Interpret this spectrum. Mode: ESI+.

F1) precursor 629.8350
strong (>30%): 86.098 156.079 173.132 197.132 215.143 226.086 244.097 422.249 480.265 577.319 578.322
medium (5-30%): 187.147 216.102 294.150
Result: Low-mass fragments fit 86.098 C5H12N+. Often a marker: 86.098 (leucine or isoleucine immonium); isomers are possible. tR 203 s.

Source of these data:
Species: Mus musculus
Mass spectrometer: maXis
Preparation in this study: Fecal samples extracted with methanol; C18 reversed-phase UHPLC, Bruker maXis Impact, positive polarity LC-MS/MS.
Material: feces
Extract: methanol
Method: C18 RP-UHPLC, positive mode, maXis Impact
Study: SEED Mouse Fecal
Tags: mouse, fecal, SEED
Repository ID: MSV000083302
